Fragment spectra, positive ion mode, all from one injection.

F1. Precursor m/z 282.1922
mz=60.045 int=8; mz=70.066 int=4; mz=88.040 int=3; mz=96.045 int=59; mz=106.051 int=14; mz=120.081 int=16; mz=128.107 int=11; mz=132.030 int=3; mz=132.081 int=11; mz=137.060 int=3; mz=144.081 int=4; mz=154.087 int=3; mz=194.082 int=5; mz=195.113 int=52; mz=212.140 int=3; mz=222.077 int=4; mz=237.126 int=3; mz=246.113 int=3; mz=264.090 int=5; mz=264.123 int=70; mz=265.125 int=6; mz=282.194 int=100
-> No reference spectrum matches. No confident formula. Low-mass fragments fit 106.051 C3H8NO3+, 70.066 C4H8N+, 60.045 C2H6NO+. Eluted at 5.7 min.

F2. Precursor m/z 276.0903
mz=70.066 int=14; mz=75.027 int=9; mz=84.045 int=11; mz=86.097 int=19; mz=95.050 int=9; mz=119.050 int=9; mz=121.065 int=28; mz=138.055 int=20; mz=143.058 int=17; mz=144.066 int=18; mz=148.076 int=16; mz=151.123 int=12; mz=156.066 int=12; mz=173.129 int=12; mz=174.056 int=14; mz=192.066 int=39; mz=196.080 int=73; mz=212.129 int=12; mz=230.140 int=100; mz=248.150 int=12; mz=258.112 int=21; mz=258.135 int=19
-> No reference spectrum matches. No confident formula. Low-mass fragments fit 144.066 C6H10NO3+, 138.055 C7H8NO2+, 121.065 C8H9O+, 95.050 C6H7O+, 86.097 C5H12N+, 84.045 C4H6NO+, 70.066 C4H8N+. Eluted at 5.7 min.

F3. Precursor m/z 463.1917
mz=57.034 int=13 (C3H5O+); mz=69.034 int=7 (C4H5O+); mz=70.066 int=20 (C4H8N+); mz=72.082 int=9 (C4H10N+); mz=73.029 int=33 (C3H5O2+); mz=81.034 int=8 (C5H5O+); mz=85.029 int=13 (C4H5O2+); mz=86.097 int=17 (C5H12N+); mz=97.029 int=26 (C5H5O2+); mz=110.072 int=11; mz=115.040 int=19 (C5H7O3+); mz=151.087 int=8 (C8H11N2O+); mz=181.098 int=16 (C9H13N2O2+); mz=191.082 int=43 (C10H11N2O2+); mz=199.108 int=100 (C9H15N2O3+); mz=219.079 int=7; mz=259.129 int=7; mz=283.131 int=7; mz=301.142 int=12; mz=313.140 int=12 (C14H21N2O6+ (loss of C5H10O5)); mz=331.152 int=20 (C14H23N2O7+ (loss of C5H8O4)); mz=445.169 int=7
-> Tentative composition C19H31N2O11+. Estimated probability 0.72. Eluted at 5.8 min.

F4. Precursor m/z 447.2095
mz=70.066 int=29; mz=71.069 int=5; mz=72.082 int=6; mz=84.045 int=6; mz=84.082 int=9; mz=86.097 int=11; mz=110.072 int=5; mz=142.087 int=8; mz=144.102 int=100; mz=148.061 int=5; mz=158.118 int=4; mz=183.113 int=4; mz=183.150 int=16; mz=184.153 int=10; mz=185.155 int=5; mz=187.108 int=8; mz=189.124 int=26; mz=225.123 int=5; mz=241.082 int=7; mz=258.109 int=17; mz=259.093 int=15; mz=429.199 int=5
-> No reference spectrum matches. Ranked ion formulas (unconfirmed): C21H32N2NaO7+ 0.28; C18H31N4O9+ 0.08. Low-mass fragments fit 144.102 C7H14NO2+, 142.087 C7H12NO2+, 86.097 C5H12N+, 84.082 C5H10N+, 84.045 C4H6NO+, 70.066 C4H8N+. Eluted at 5.7 min.

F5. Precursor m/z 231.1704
mz=70.066 int=40 (C4H8N+ (loss of C7H15NO3)); mz=72.082 int=8 (C4H10N+ (loss of C7H13NO3)); mz=84.082 int=35 (C5H10N+ (loss of C6H13NO3)); mz=85.065 int=9 (C5H9O+ (loss of C6H14N2O2)); mz=86.097 int=100 (C5H12N+ (loss of C6H11NO3)); mz=111.045 int=12 (C6H7O2+ (loss of C5H16N2O)); mz=126.092 int=13 (C7H12NO+ (loss of C4H11NO2)); mz=129.103 int=45 (C6H13N2O+ (loss of C5H10O2)); mz=130.087 int=21 (C6H12NO2+ (loss of C5H11NO)); mz=147.113 int=32 (C6H15N2O2+ (loss of C5H8O)); mz=167.071 int=17; mz=168.066 int=50; mz=168.139 int=10 (C10H18NO+ (loss of CH5NO2)); mz=169.008 int=22; mz=176.092 int=15; mz=183.066 int=24; mz=187.019 int=8; mz=212.998 int=9; mz=213.076 int=31; mz=214.108 int=16; mz=214.144 int=14 (C11H20NO3+ (loss of NH3)); mz=231.171 int=29 (C11H23N2O3+ precursor)
-> Ion C11H23N2O3+, likely [M+H]+ of C11H22N2O3; structure open. Likely class: Carboxylic acids and derivatives. Estimated probability 0.72. Eluted at 5.8 min.

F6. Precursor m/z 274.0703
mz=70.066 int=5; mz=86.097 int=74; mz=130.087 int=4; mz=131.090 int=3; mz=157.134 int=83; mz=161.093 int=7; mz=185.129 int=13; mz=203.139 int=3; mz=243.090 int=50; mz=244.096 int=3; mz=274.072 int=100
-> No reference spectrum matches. No confident formula. Low-mass fragments fit 130.087 C6H12NO2+, 86.097 C5H12N+, 70.066 C4H8N+. Eluted at 5.7 min.

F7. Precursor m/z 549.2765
mz=70.066 int=31 (C4H8N+); mz=72.082 int=6 (C4H10N+); mz=84.045 int=6 (C4H6NO+); mz=84.081 int=5 (C5H10N+); mz=86.097 int=13 (C5H12N+); mz=97.029 int=5 (C5H5O2+); mz=110.072 int=7 (C5H8N3+); mz=173.093 int=100 (C7H13N2O3+); mz=196.134 int=9 (C11H18NO2+); mz=230.140 int=40 (C11H20NO4+); mz=248.150 int=17 (C11H22NO5+); mz=265.155 int=74 (C14H21N2O3+); mz=277.156 int=6 (C15H21N2O3+); mz=293.151 int=56 (C15H21N2O4+); mz=295.166 int=47 (C15H23N2O4+); mz=313.177 int=52 (C15H25N2O5+); mz=323.162 int=28 (C16H23N2O5+); mz=331.188 int=12 (C15H27N2O6+); mz=341.172 int=40 (C16H25N2O6+); mz=359.185 int=10; mz=465.235 int=5; mz=513.253 int=5
-> Tentative composition C23H41N4O11+. This ion alone may not settle the call. Estimated probability 0.87. Eluted at 5.7 min.

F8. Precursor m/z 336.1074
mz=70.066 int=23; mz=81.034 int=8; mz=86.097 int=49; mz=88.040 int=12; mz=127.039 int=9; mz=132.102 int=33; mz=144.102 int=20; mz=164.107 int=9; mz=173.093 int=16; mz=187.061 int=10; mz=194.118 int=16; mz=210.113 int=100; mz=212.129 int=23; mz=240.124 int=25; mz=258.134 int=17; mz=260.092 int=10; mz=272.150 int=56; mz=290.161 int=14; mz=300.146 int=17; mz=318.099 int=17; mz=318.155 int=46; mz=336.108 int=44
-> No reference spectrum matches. No confident formula. Precursor loses H2O to 318.099. Low-mass fragments fit 173.093 C7H13N2O3+, 164.107 C10H14NO+, 144.102 C7H14NO2+, 132.102 C6H14NO2+, 127.039 C6H7O3+, 88.040 C3H6NO2+, 86.097 C5H12N+, 81.034 C5H5O+, 70.066 C4H8N+. Eluted at 5.7 min.

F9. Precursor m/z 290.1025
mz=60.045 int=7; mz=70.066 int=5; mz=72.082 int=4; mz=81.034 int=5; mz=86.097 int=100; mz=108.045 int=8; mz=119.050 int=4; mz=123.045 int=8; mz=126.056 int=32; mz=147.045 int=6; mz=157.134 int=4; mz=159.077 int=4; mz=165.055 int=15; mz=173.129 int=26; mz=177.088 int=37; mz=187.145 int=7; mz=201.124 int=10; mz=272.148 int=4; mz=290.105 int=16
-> Tentative composition C15H16NO5+. Eluted at 5.7 min.

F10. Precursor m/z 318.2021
mz=70.066 int=13 (C4H8N+); mz=72.082 int=37 (C4H10N+); mz=81.034 int=14 (C5H5O+); mz=85.029 int=9 (C4H5O2+); mz=86.097 int=100 (C5H12N+); mz=88.040 int=16 (C3H6NO2+); mz=102.056 int=13 (C4H8NO2+); mz=127.039 int=9 (C6H7O3+ (loss of C8H21N3O2)); mz=132.102 int=23 (C6H14NO2+ (loss of C8H14N2O3)); mz=143.058 int=10; mz=144.102 int=19 (C7H14NO2+ (loss of C7H14N2O3)); mz=164.107 int=18 (C10H14NO+ (loss of C4H14N2O4)); mz=185.165 int=59 (C10H21N2O+ (loss of C4H7NO4)); mz=194.118 int=16 (C11H16NO2+ (loss of C3H12N2O3)); mz=210.113 int=78 (C11H16NO3+ (loss of C3H12N2O2)); mz=212.129 int=21 (C11H18NO3+ (loss of C3H10N2O2)); mz=240.124 int=15 (C12H18NO4+ (loss of C2H10N2O)); mz=257.105 int=18; mz=258.109 int=8; mz=272.150 int=36 (C13H22NO5+ (loss of CH6N2)); mz=273.146 int=14 (C12H21N2O5+ (loss of C2H7N)); mz=300.143 int=12
-> Tentative composition C14H28N3O5+. Estimated probability 0.54. Eluted at 5.7 min.
Chance of each structure for C14H27N3O5 [M+H]+: 0.15 Leu-Val-Ser, CC(C)CC(N)C(=O)NC(C(=O)NC(CO)C(=O)O)C(C)C; 0.07 Val-Leu-Ser, CC(C)CC(NC(=O)C(N)C(C)C)C(=O)NC(CO)C(=O)O; 0.06 Val-Ile-Ser, CCC(C)C(NC(=O)C(N)C(C)C)C(=O)NC(CO)C(=O)O; 0.04 Ile-Val-Ser, CCC(C)C(N)C(=O)NC(C(=O)NC(CO)C(=O)O)C(C)C; 0.68 none of these

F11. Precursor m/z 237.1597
mz=55.055 int=18 (C4H7+ (loss of C9H14N2O2)); mz=70.066 int=10 (C4H8N+ (loss of C9H13NO2)); mz=81.034 int=7 (C5H5O+ (loss of C8H16N2O)); mz=83.050 int=8 (C5H7O+ (loss of C8H14N2O)); mz=84.045 int=7 (C4H6NO+ (loss of C9H15NO)); mz=101.060 int=40 (C5H9O2+ (loss of C8H12N2)); mz=109.029 int=12 (C6H5O2+ (loss of C7H16N2)); mz=136.076 int=7 (C8H10NO+ (loss of C5H11NO)); mz=137.108 int=44 (C8H13N2+ (loss of C5H8O2)); mz=142.050 int=7; mz=163.039 int=13; mz=164.071 int=18 (C9H10NO2+ (loss of C4H11N)); mz=178.086 int=11 (C10H12NO2+ (loss of C3H9N)); mz=182.082 int=6; mz=191.082 int=8; mz=191.118 int=8 (C11H15N2O+ (loss of C2H6O)); mz=192.066 int=38; mz=192.102 int=18 (C11H14NO2+ (loss of C2H7N)); mz=219.114 int=22; mz=220.097 int=17; mz=220.133 int=7; mz=237.161 int=100 (C13H21N2O2+ precursor)
-> Tentative composition C13H21N2O2+. Estimated probability 0.59. Eluted at 5.7 min.

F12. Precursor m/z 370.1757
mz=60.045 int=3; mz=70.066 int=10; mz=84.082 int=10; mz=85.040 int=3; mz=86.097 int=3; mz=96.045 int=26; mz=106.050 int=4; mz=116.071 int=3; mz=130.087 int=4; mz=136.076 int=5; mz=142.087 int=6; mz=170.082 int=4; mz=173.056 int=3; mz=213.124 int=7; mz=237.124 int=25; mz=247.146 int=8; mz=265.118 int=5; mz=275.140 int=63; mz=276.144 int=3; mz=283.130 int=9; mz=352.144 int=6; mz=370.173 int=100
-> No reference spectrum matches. Ranked ion formulas (unconfirmed): C20H24N3O4+ 0.78. The first would be C20H23N3O4 as [M+H]+. Assuming C20H24N3O4+: assigned ions: 275.140 C15H19N2O3+, 247.146 C14H19N2O2+, 237.124 C12H17N2O3+, 213.124 C10H17N2O3+, 173.056 C6H9N2O4+, 170.082 C8H12NO3+, 142.087 C7H12NO2+, 136.076 C8H10NO+, 130.087 C6H12NO2+, 116.071 C5H10NO2+, 106.050 C3H8NO3+, 96.045 C5H6NO+, 86.097 C5H12N+, 85.040 C3H5N2O+, 84.082 C5H10N+, 70.066 C4H8N+, 60.045 C2H6NO+. Eluted at 5.7 min.

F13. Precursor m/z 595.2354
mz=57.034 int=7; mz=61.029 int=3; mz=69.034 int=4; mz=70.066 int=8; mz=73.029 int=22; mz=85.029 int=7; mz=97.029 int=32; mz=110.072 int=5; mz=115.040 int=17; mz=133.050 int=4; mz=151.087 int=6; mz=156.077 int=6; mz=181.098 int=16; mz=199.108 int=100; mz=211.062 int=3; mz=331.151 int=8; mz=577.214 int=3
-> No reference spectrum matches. No confident formula. Low-mass fragments fit 156.077 C6H10N3O2+, 151.087 C8H11N2O+, 115.040 C5H7O3+, 97.029 C5H5O2+, 85.029 C4H5O2+, 73.029 C3H5O2+, 70.066 C4H8N+. Eluted at 5.8 min.

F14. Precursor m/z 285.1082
mz=70.066 int=57 (C4H8N+); mz=86.061 int=14 (C4H8NO+ (loss of C8H9NO5)); mz=86.097 int=14 (C5H12N+ (loss of C7H5NO6)); mz=88.076 int=31 (C4H10NO+ (loss of C8H7NO5)); mz=98.061 int=33 (C5H8NO+ (loss of C7H9NO5)); mz=99.064 int=14; mz=112.076 int=14 (C6H10NO+ (loss of C6H7NO5)); mz=126.056 int=16 (C6H8NO2+ (loss of C6H9NO4)); mz=130.087 int=21 (C6H12NO2+ (loss of C6H5NO4)); mz=137.060 int=17 (C8H9O2+ (loss of C4H8N2O4)); mz=138.064 int=21; mz=142.095 int=13; mz=168.066 int=36 (C8H10NO3+ (loss of C4H7NO3)); mz=183.150 int=24; mz=207.122 int=35; mz=221.129 int=18; mz=239.103 int=46 (C11H15N2O4+ (loss of CH2O2)); mz=249.129 int=13; mz=255.098 int=12 (C11H15N2O5+ (loss of CH2O)); mz=257.114 int=27 (C11H17N2O5+ (loss of CO)); mz=267.141 int=44; mz=285.108 int=100 (C12H17N2O6+ precursor)
-> Ion C12H17N2O6+, likely [M+H]+ of C12H16N2O6; structure open. Estimated probability 0.83. Eluted at 5.7 min.

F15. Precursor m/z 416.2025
mz=70.066 int=18 (C4H8N+); mz=72.082 int=5 (C4H10N+); mz=84.045 int=8 (C4H6NO+); mz=86.097 int=7 (C5H12N+); mz=110.072 int=14 (C5H8N3+); mz=126.056 int=34 (C6H8NO2+); mz=138.056 int=55 (C7H8NO2+); mz=144.066 int=11 (C6H10NO3+); mz=144.103 int=6 (C7H14NO2+); mz=154.087 int=13 (C8H12NO2+); mz=156.078 int=9 (C6H10N3O2+); mz=168.066 int=22 (C8H10NO3+); mz=177.103 int=5 (C10H13N2O+); mz=186.077 int=15 (C8H12NO4+); mz=195.113 int=10 (C10H15N2O2+); mz=200.092 int=6 (C9H14NO4+); mz=204.087 int=17 (C8H14NO5+); mz=213.124 int=100 (C10H17N2O3+); mz=223.109 int=6 (C11H15N2O3+ (loss of C7H15NO5)); mz=236.129 int=10 (C13H18NO3+ (loss of C5H12N2O5)); mz=254.140 int=14 (C13H20NO4+ (loss of C5H10N2O4)); mz=416.207 int=12 (C18H30N3O8+ precursor)
-> Tentative composition C18H30N3O8+. Estimated probability 0.72. Eluted at 5.7 min.

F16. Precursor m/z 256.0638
mz=70.066 int=11 (C4H8N+ (loss of C7H6O4S)); mz=96.045 int=16 (C5H6NO+ (loss of C6H8O3S)); mz=97.029 int=12 (C5H5O2+ (loss of C6H9NO2S)); mz=109.029 int=25 (C6H5O2+ (loss of C5H9NO2S)); mz=120.081 int=10 (C8H10N+ (loss of C3H4O4S)); mz=130.087 int=8; mz=136.076 int=22 (C8H10NO+ (loss of C3H4O3S)); mz=148.076 int=8 (C9H10NO+ (loss of C2H4O3S)); mz=150.055 int=23 (C8H8NO2+ (loss of C3H6O2S)); mz=164.071 int=29 (C9H10NO2+ (loss of C2H4O2S)); mz=168.066 int=25 (C8H10NO3+ (loss of C3H4OS)); mz=178.051 int=11 (C9H8NO3+ (loss of C2H6OS)); mz=178.087 int=15 (C10H12NO2+ (loss of CH2O2S)); mz=184.061 int=8 (C8H10NO4+ (loss of C3H4S)); mz=192.066 int=100 (C10H10NO3+ (loss of CH4OS)); mz=192.099 int=10; mz=202.050 int=8 (C11H8NO3+ (loss of H6OS)); mz=220.062 int=8 (C11H10NO4+ (loss of H4S)); mz=220.097 int=9; mz=224.056 int=18; mz=238.072 int=16; mz=238.109 int=13
-> Tentative composition C11H14NO4S+. The call may need more than this one scan. Estimated probability 0.67. Eluted at 5.7 min.

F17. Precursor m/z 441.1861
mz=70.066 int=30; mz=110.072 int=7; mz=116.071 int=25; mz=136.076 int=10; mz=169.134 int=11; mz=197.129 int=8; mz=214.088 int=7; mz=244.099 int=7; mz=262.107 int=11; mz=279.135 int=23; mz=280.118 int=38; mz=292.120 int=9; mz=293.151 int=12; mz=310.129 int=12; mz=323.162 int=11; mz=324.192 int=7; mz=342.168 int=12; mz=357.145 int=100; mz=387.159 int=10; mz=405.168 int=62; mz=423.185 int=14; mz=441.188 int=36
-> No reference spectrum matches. Ranked ion formulas (unconfirmed): C20H29N2O9+ 0.43. Precursor loses 2 H2O to 405.168, C6H10O5 to 279.135. Low-mass fragments fit 136.076 C8H10NO+, 116.071 C5H10NO2+, 110.072 C5H8N3+, 70.066 C4H8N+. Eluted at 5.7 min.

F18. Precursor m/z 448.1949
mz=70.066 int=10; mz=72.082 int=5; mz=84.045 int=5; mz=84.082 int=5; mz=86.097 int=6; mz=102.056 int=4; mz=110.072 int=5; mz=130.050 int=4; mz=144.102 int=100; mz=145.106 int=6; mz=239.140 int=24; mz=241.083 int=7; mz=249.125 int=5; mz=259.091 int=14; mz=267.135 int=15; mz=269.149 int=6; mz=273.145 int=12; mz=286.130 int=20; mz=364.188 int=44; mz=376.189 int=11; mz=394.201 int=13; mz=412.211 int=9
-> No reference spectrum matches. No confident formula. Low-mass fragments fit 144.102 C7H14NO2+, 86.097 C5H12N+, 72.082 C4H10N+, 70.066 C4H8N+. Eluted at 5.7 min.

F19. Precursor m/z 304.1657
mz=70.066 int=6 (C4H8N+); mz=72.082 int=4 (C4H10N+); mz=84.082 int=6 (C5H10N+); mz=86.097 int=11 (C5H12N+); mz=101.072 int=4; mz=125.071 int=5 (C6H9N2O+ (loss of C10H13NO2)); mz=160.097 int=15 (C7H14NO3+ (loss of C9H8N2)); mz=187.145 int=56; mz=201.124 int=5 (C9H17N2O3+ (loss of C7H5N)); mz=209.129 int=100 (C11H17N2O2+ (loss of C5H5NO)); mz=210.133 int=4; mz=215.140 int=3; mz=286.133 int=3; mz=304.167 int=74 (C16H22N3O3+ precursor)
-> Tentative composition C16H22N3O3+. Estimated probability 0.53. Eluted at 5.7 min.

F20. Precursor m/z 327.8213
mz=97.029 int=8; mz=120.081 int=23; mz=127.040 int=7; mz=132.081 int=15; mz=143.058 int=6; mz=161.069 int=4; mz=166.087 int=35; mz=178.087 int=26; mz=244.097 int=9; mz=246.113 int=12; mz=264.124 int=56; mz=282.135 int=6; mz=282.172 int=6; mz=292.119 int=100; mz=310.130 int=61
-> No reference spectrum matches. No confident formula. Low-mass fragments fit 127.040 C6H7O3+, 120.081 C8H10N+, 97.029 C5H5O2+. Eluted at 5.7 min.

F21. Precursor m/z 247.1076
mz=70.066 int=8 (C4H8N+ (loss of C9H7NO3)); mz=72.082 int=13 (C4H10N+ (loss of C9H5NO3)); mz=81.034 int=5 (C5H5O+ (loss of C8H10N2O2)); mz=84.045 int=5 (C4H6NO+ (loss of C9H9NO2)); mz=85.029 int=3 (C4H5O2+ (loss of C9H10N2O)); mz=85.040 int=6 (C3H5N2O+ (loss of C10H10O2)); mz=86.097 int=13; mz=97.029 int=5 (C5H5O2+ (loss of C8H10N2O)); mz=99.045 int=3 (C5H7O2+ (loss of C8H8N2O)); mz=107.050 int=7 (C7H7O+ (loss of C6H8N2O2)); mz=109.029 int=4 (C6H5O2+ (loss of C7H10N2O)); mz=110.072 int=3; mz=127.040 int=6 (C6H7O3+ (loss of C7H8N2)); mz=141.066 int=5 (C6H9N2O2+ (loss of C7H6O)); mz=144.102 int=27; mz=156.077 int=4; mz=201.132 int=8; mz=202.087 int=6 (C12H12NO2+ (loss of CH3NO)); mz=203.059 int=3 (C11H9NO3+•); mz=219.114 int=10 (C12H15N2O2+ (loss of CO)); mz=229.098 int=3 (C13H13N2O2+ (loss of H2O)); mz=247.109 int=100 (C13H15N2O3+ precursor)
-> Composition C13H15N2O3+; not identified further. Estimated probability 0.99. Eluted at 5.7 min.

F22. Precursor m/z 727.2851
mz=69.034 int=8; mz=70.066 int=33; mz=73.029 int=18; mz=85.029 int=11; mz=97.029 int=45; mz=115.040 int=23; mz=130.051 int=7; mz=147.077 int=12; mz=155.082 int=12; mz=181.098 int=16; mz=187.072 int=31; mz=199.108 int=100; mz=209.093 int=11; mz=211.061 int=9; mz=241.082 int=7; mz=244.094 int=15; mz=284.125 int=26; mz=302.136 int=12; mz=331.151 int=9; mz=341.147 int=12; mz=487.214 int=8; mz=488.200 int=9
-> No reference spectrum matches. No confident formula. Low-mass fragments fit 155.082 C7H11N2O2+, 147.077 C5H11N2O3+, 130.051 C5H8NO3+, 115.040 C5H7O3+, 97.029 C5H5O2+, 85.029 C4H5O2+, 73.029 C3H5O2+, 70.066 C4H8N+, 69.034 C4H5O+. Eluted at 5.8 min.

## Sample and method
Source given for the study: cereal vinegar sediment (food)
Acquired on: Q Exactive HF-X
Preparation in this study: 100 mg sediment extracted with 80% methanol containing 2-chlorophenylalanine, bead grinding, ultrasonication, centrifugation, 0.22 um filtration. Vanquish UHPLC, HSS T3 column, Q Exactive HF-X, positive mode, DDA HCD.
Material: cereal vinegar sediment
Method: positive mode, HSS T3, Q Exactive HF-X
Extract: 80% methanol
Dataset: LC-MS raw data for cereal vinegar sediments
